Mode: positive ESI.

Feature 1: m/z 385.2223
m/z 123.081[100]; 97.065[77] C6H9O+; 99.044[64] C5H7O2+; 113.060[55] C6H9O2+; 109.101[43] C8H13+; 121.102[43]; 95.086[41] C7H11+; 74.097[41]; 305.248[32]; 351.253[31]; 123.117[30] C9H15+; 107.086[29] C8H11+; 111.081[28] C7H11O+; 137.096[27]; 109.065[26] C7H9O+; 69.070[24] C5H9+; 333.243[21]; 81.070[21] C6H9+; 101.060[21] C5H9O2+; 125.097[19] C8H13O+; 59.050[18] C3H7O+; 99.080[16] C6H11O+; 149.133[16] C11H17+; 147.117[15] C11H15+; 135.117[15] C10H15+; 331.130[15]; 139.076[15] C8H11O2+; 83.086[14] C6H11+.
Best ion formula, uncertain: C20H33O7+. This ion alone may not settle the call. tR 285 s.

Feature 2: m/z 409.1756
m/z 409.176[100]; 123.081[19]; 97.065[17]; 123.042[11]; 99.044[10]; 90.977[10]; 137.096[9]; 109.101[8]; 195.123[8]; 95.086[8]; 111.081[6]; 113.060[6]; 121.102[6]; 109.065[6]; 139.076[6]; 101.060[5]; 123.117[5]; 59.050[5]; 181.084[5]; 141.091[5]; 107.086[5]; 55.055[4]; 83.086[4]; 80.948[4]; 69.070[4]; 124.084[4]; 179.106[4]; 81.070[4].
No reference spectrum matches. Formula candidates: C19H31NaO6P+, score 0.11. Fragments with one fitting formula: 141.091 C8H13O2+, 123.117 C9H15+, 113.060 C6H9O2+, 111.081 C7H11O+, 109.101 C8H13+, 109.065 C7H9O+, 107.086 C8H11+, 99.044 C5H7O2+, 97.065 C6H9O+, 95.086 C7H11+, 83.086 C6H11+, 81.070 C6H9+, 69.070 C5H9+, 59.050 C3H7O+, 55.055 C4H7+. tR 281 s.

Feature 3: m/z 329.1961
m/z 113.060[100] C6H9O2+; 99.044[98] C5H7O2+; 109.101[96] C8H13+; 97.065[89] C6H9O+; 123.117[74] C9H15+; 95.086[70] C7H11+; 123.081[61]; 69.070[52] C5H9+; 121.101[50]; 137.097[48]; 295.227[47]; 111.081[44] C7H11O+; 101.060[40] C5H9O2+; 107.086[34] C8H11+; 83.086[31] C6H11+; 119.086[31] C9H11+; 135.117[31] C10H15+; 149.133[30] C11H17+; 81.070[30] C6H9+; 67.055[29] C5H7+; 93.070[28] C7H9+; 59.050[28] C3H7O+; 277.216[27]; 115.076[22] C6H11O2+; 55.055[22] C4H7+; 71.049[21] C4H7O+; 251.201[21] C16H27O2+; 99.081[18] C6H11O+.
Best ion formula, uncertain: C17H29O6+. tR 281 s.

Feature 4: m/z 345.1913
m/z 99.044[100] C5H7O2+; 97.065[52] C6H9O+; 69.070[49] C5H9+; 109.101[48] C8H13+; 95.086[47] C7H11+; 123.081[44]; 113.060[34] C6H9O2+; 83.086[34] C6H11+; 123.117[32] C9H15+; 111.081[30] C7H11O+; 121.101[27]; 107.086[23] C8H11+; 101.060[20] C5H9O2+; 135.117[19] C10H15+; 115.076[19] C6H11O2+; 81.070[19] C6H9+; 55.055[18] C4H7+; 99.081[17] C6H11O+; 57.034[16] C3H5O+; 93.070[16] C7H9+; 137.097[16]; 125.097[15] C8H13O+; 157.086[14] C8H13O3+; 133.102[14] C10H13+; 85.065[14] C5H9O+; 67.055[14] C5H7+; 80.948[13]; 59.050[13] C3H7O+.
Best ion formula, uncertain: C17H29O7+. tR 289 s.

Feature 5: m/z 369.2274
m/z 123.081[100]; 99.044[41] C5H7O2+; 97.065[40] C6H9O+; 301.175[37]; 121.101[35]; 109.101[30] C8H13+; 95.086[28] C7H11+; 123.117[23] C9H15+; 113.060[23] C6H9O2+; 125.097[22] C8H13O+; 111.081[16] C7H11O+; 149.133[16] C11H17+; 85.029[14] C4H5O2+; 119.086[13] C9H11+; 123.042[12]; 107.086[12] C8H11+; 137.097[12]; 69.070[11] C5H9+; 83.086[11] C6H11+; 159.117[10] C12H15+; 93.070[10] C7H9+; 139.112[10] C9H15O+; 101.060[10] C5H9O2+; 109.065[9] C7H9O+; 81.070[9] C6H9+; 99.081[8] C6H11O+; 181.084[8]; 135.117[8] C10H15+.
C20H33O6+; most likely C20H32O6 as [M+H]+. No structure assigned. A better scan would help confirm this. tR 286 s.

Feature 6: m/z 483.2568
m/z 123.042[100] C5H8NaO2+; 123.081[46]; 137.058[39] C6H10NaO2+; 235.130[36] C12H20NaO3+; 177.089[33] C9H14NaO2+; 97.065[31] C6H9O+; 139.074[26] C6H12NaO2+; 95.086[23] C7H11+; 237.110[23] C11H18NaO4+; 181.084[21] C8H14NaO3+; 295.152[20] C14H24NaO5+; 99.044[19] C5H7O2+; 107.086[18] C8H11+; 121.063[17] C6H10NaO+; 121.102[16]; 251.162[16] C13H24NaO3+; 109.102[14] C8H13+; 113.060[12] C6H9O2+; 277.178[12] C15H26NaO3+; 115.076[12] C6H11O2+; 167.980[11]; 93.070[11] C7H9+; 179.106[11]; 101.060[11] C5H9O2+; 193.084[11] C9H14NaO3+; 195.101[10]; 145.101[10] C11H13+; 81.070[10] C6H9+.
Best ion formula, uncertain: C23H40NaO9+. tR 290 s.

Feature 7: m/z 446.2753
m/z 99.044[100] C5H7O2+; 97.065[80] C6H9O+; 123.081[58]; 113.060[51] C6H9O2+; 95.086[41] C7H11+; 111.081[30] C7H11O+; 81.070[29] C6H9+; 101.060[27] C5H9O2+; 109.101[27] C8H13+; 157.086[25] C8H13O3+; 121.101[25]; 55.055[23] C4H7+; 115.076[21] C6H11O2+; 123.117[20] C9H15+; 57.034[19] C3H5O+; 83.086[19] C6H11+; 107.086[19] C8H11+; 69.070[17] C5H9+; 137.096[16]; 99.081[16] C6H11O+; 109.065[16] C7H9O+; 59.050[15] C3H7O+; 169.086[13] C9H13O3+; 125.060[13] C7H9O2+; 74.097[13]; 93.070[12] C7H9+; 125.097[12] C8H13O+; 71.049[11] C4H7O+.
C22H40NO8+; most likely C22H36O8 as [M+NH4]+. No structure assigned. tR 282 s.

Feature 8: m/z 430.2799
m/z 99.044[100] C5H7O2+; 119.086[83] C9H11+; 97.065[79] C6H9O+; 113.060[79] C6H9O2+; 123.081[76]; 95.086[52] C7H11+; 121.101[44]; 90.977[44]; 111.081[44] C7H11O+; 109.101[43] C8H13+; 135.081[40] C9H11O+; 123.117[39] C9H15+; 107.086[38] C8H11+; 137.097[33]; 101.060[33] C5H9O2+; 84.081[32]; 109.065[31] C7H9O+; 125.097[27] C8H13O+; 99.081[26] C6H11O+; 158.964[25]; 83.086[23] C6H11+; 226.952[23]; 115.076[21] C6H11O2+; 127.075[21] C7H11O2+; 69.070[20] C5H9+; 169.086[20] C9H13O3+; 81.070[20] C6H9+; 141.091[19] C8H13O2+.
Best ion formula, uncertain: C22H40NO7+. tR 285 s.

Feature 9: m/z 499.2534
m/z 123.042[100] C5H8NaO2+; 123.081[79]; 137.058[46] C6H10NaO2+; 97.065[39] C6H9O+; 181.084[33] C8H14NaO3+; 121.102[32]; 99.044[29] C5H7O2+; 137.097[29]; 109.065[24] C7H9O+; 113.060[22] C6H9O2+; 121.063[21] C6H10NaO+; 237.110[20] C11H18NaO4+; 90.977[18]; 111.081[18] C7H11O+; 69.070[17] C5H9+; 109.102[16] C8H13+; 95.086[15] C7H11+; 107.086[15] C8H11+; 153.091[15] C9H13O2+; 139.073[15] C6H12NaO2+; 74.097[14]; 125.097[14] C8H13O+; 169.086[14] C9H13O3+; 197.117[14]; 255.121[13] C11H20NaO5+; 226.952[12]; 89.060[12] C4H9O2+; 149.133[12] C11H17+.
Best ion formula, uncertain: C23H40NaO10+. tR 280 s.

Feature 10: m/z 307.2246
m/z 307.225[100] C17H32NaO3+ precursor; 249.183[84] C14H26NaO2+; 123.081[19]; 121.101[13]; 250.186[13]; 90.977[9]; 95.086[9] C7H11+; 137.097[8]; 113.060[8] C6H9O2+; 69.070[7] C5H9+; 109.101[7] C8H13+; 109.065[6] C7H9O+; 111.044[6] C6H7O2+; 107.086[6] C8H11+; 159.117[6] C12H15+; 83.086[5] C6H11+; 97.065[5] C6H9O+; 125.096[5] C8H13O+; 291.195[4] C16H28NaO3+; 151.112[4] C10H15O+; 111.081[4] C7H11O+; 81.070[4] C6H9+; 139.112[4] C9H15O+; 135.118[4] C10H15+; 119.086[4] C9H11+; 169.086[4]; 273.185[3]; 163.112[3] C11H15O+.
Best ion formula, uncertain: C17H32NaO3+. tR 284 s.

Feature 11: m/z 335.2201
m/z 335.219[100] C18H32NaO4+ precursor; 247.203[26] C15H28NaO+; 317.209[22] C18H30NaO3+; 123.081[21]; 279.194[8] C15H28NaO3+; 273.218[7] C17H30NaO+; 121.101[7]; 95.086[7] C7H11+; 109.101[6] C8H13+; 318.213[5]; 99.044[5] C5H7O2+; 97.065[5] C6H9O+; 111.081[5] C7H11O+; 69.070[5] C5H9+; 123.117[5] C9H15+; 119.086[4] C9H11+; 248.207[4]; 90.977[3]; 80.948[3]; 109.065[3] C7H9O+; 113.060[3] C6H9O2+; 101.060[3] C5H9O2+; 163.112[3] C11H15O+; 159.117[3] C12H15+; 149.133[3] C11H17+; 125.096[3] C8H13O+; 139.076[3] C8H11O2+; 190.160[3].
C18H32NaO4+; most likely C18H32O4 as [M+Na]+. No structure assigned. tR 284 s.

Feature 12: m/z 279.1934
m/z 279.193[100] C15H28NaO3+ precursor; 109.101[39] C8H13+; 95.086[24] C7H11+; 80.948[20]; 135.117[20] C10H15+; 123.081[18]; 137.097[16]; 123.117[13] C9H15+; 121.101[13]; 69.070[12] C5H9+; 83.086[11] C6H11+; 107.086[11] C8H11+; 111.081[9] C7H11O+; 81.070[9] C6H9+; 82.945[9]; 219.057[7]; 93.070[7] C7H9+; 263.201[7]; 245.190[7]; 97.065[6] C6H9O+; 163.148[6] C12H19+; 90.977[6]; 99.080[5] C6H11O+; 119.086[5] C9H11+; 147.117[5] C11H15+; 149.133[5] C11H17+; 161.133[5] C12H17+; 163.112[5].
C15H28NaO3+; most likely C15H28O3 as [M+Na]+. No structure assigned. This ion alone may not settle the call. tR 287 s.

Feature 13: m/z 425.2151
m/z 137.058[100] C6H10NaO2+; 123.042[70] C5H8NaO2+; 123.081[50]; 97.065[29] C6H9O+; 121.063[25] C6H10NaO+; 90.977[25]; 179.105[24] C9H16NaO2+; 295.152[21] C14H24NaO5+; 95.086[18] C7H11+; 109.102[18] C8H13+; 237.110[17] C11H18NaO4+; 99.044[16] C5H7O2+; 177.089[16] C9H14NaO2+; 219.136[16] C12H20NaO2+; 113.060[15] C6H9O2+; 111.081[14] C7H11O+; 107.086[14] C8H11+; 121.102[14]; 223.094[12] C10H16NaO4+; 164.081[12]; 301.175[11]; 101.060[9] C5H9O2+; 220.935[9]; 123.117[9] C9H15+; 165.053[8] C7H10NaO3+; 425.215[8] C20H34NaO8+ precursor; 137.097[8]; 91.888[8].
Best ion formula, uncertain: C20H34NaO8+. tR 289 s.

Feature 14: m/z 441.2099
m/z 123.042[100] C5H8NaO2+; 123.081[61]; 121.063[53] C6H10NaO+; 137.058[51] C6H10NaO2+; 97.065[37] C6H9O+; 181.084[31] C8H14NaO3+; 99.044[27] C5H7O2+; 109.065[21] C7H9O+; 113.060[21] C6H9O2+; 95.086[20] C7H11+; 139.076[20] C8H11O2+; 137.097[19]; 164.081[19]; 109.101[19] C8H13+; 85.029[18] C4H5O2+; 121.101[18]; 107.086[18] C8H11+; 101.060[17] C5H9O2+; 111.081[17] C7H11O+; 69.070[16] C5H9+; 123.117[13] C9H15+; 165.052[12] C7H10NaO3+; 311.146[12] C14H24NaO6+; 169.086[11] C9H13O3+; 81.070[11] C6H9+; 99.080[11] C6H11O+; 135.117[11] C10H15+; 193.122[11].
Best ion formula, uncertain: C20H34NaO9+. tR 283 s.

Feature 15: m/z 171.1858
m/z 100.112[100] C6H14N+; 142.147[47]; 171.186[15] C10H23N2+ precursor; 111.081[13]; 113.108[12] C6H13N2+; 113.060[8]; 72.081[7] C4H10N+; 89.071[7]; 128.144[6] C8H18N+; 72.045[6]; 93.070[6] C7H9+; 86.097[6] C5H12N+; 88.953[5]; 101.116[5]; 125.097[5]; 143.150[4]; 83.086[4]; 97.065[4]; 55.055[3]; 69.070[3].
C10H23N2+; most likely C10H22N2 as [M+H]+. No structure assigned. tR 282 s.

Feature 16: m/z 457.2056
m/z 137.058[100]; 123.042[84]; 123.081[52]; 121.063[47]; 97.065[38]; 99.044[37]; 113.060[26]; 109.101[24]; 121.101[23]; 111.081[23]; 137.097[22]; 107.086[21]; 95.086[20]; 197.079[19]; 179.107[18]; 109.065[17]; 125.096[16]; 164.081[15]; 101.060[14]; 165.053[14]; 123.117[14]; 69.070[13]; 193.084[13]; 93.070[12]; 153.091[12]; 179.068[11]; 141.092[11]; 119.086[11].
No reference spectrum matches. No confident formula. Fragments with one fitting formula: 141.092 C8H13O2+, 125.096 C8H13O+, 123.117 C9H15+, 119.086 C9H11+, 113.060 C6H9O2+, 111.081 C7H11O+, 109.101 C8H13+, 109.065 C7H9O+, 107.086 C8H11+, 101.060 C5H9O2+, 99.044 C5H7O2+, 97.065 C6H9O+, 95.086 C7H11+, 93.070 C7H9+, 69.070 C5H9+. tR 288 s.

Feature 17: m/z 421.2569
m/z 421.256[100] C20H33N6O4+ precursor; 97.065[56] C6H9O+; 333.240[51] C17H29N6O+; 123.081[49]; 99.044[42] C5H7O2+; 101.060[27] C5H9O2+; 95.086[24] C7H11+; 80.948[23]; 121.102[23]; 111.005[22]; 109.101[22] C8H13+; 123.042[22]; 90.977[21]; 315.230[20]; 376.260[19] C19H32N6O2+•; 59.050[19] C3H7O+; 113.060[17] C6H9O2+; 193.084[17] C7H9N6O+; 403.247[17] C20H31N6O3+; 109.065[17] C7H9O+; 107.086[16] C8H11+; 55.055[15] C4H7+; 111.081[15] C7H11O+; 115.076[15] C6H11O2+; 73.065[14] C4H9O+; 233.115[14] C10H13N6O+; 157.086[13] C8H13O3+; 135.117[13] C10H15+.
Best ion formula, uncertain: C20H33N6O4+. The call may need more than this one scan. tR 285 s.
Candidates for C20H32N6O4 [M+H]+, with the chance of each: Val-Phe-Arg, CC(C)C(N)C(=O)NC(Cc1ccccc1)C(=O)NC(CCCN=C(N)N)C(=O)O, p=0.36; not listed, p=0.64

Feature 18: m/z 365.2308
m/z 365.230[100] C19H34NaO5+ precursor; 123.081[40]; 277.214[27] C16H30NaO2+; 347.219[22] C19H32NaO4+; 121.101[18]; 99.044[17] C5H7O2+; 97.065[17] C6H9O+; 95.086[16] C7H11+; 123.042[16] C5H8NaO2+; 137.097[15]; 277.178[13] C15H26NaO3+; 109.101[13] C8H13+; 99.081[13] C6H11O+; 109.065[12] C7H9O+; 125.097[11] C8H13O+; 107.086[10] C8H11+; 101.060[10] C5H9O2+; 151.097[9] C6H15O4+; 69.070[9] C5H9+; 348.223[9]; 123.117[8] C9H15+; 141.091[8] C8H13O2+; 111.081[8] C7H11O+; 139.076[8] C8H11O2+; 303.231[8] C18H32NaO2+; 81.070[7] C6H9+; 73.065[7] C4H9O+; 133.102[7] C10H13+.
Best ion formula, uncertain: C19H34NaO5+. tR 284 s.
Candidates for C19H34O5 [M+Na]+, with the chance of each: CCC1OC(=O)CC(O)C(C)C(O)C(C)CCC(=O)C(C)CC1C, p=0.12; CC1CCCOC(=O)CC(O)C(C)C(=O)C(C)C(O)C(C)CCC1, p=0.03; CC1CCCC(O)CCCOC(=O)CC(O)C(C)(C)C(=O)C(C)C1, p=0.03; not listed, p=0.82

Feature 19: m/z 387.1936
m/z 331.131[100] C17H19N2O5+; 175.016[72]; 83.049[21] C5H7O+; 332.134[21]; 123.081[17]; 275.068[16] C13H11N2O5+; 97.065[14] C6H9O+; 387.193[14] C21H27N2O5+ precursor; 71.049[13] C4H7O+; 99.044[13] C5H7O2+; 109.101[12] C8H13+; 101.060[12] C5H9O2+; 121.101[11]; 123.117[11] C9H15+; 95.086[10] C7H11+; 57.070[10] C4H9+; 231.079[9]; 113.060[8] C6H9O2+; 111.081[8] C7H11O+; 107.086[7] C8H11+; 137.097[7]; 69.070[6] C5H9+; 125.096[6] C8H13O+; 99.081[6] C6H11O+; 55.055[6] C4H7+; 83.086[5] C6H11+; 139.112[5] C9H15O+; 149.133[5] C11H17+.
Best ion formula, uncertain: C21H27N2O5+. tR 282 s.

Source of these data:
Source: Mus musculus
Acquired on: Q Exactive
Study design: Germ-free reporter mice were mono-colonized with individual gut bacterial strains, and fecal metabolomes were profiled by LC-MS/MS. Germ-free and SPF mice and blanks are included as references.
Sample: material: feces; treatment: mono-colonized with Bacteroides dorei
Dataset: Mono-Colonized GF Reporter Mice
MassIVE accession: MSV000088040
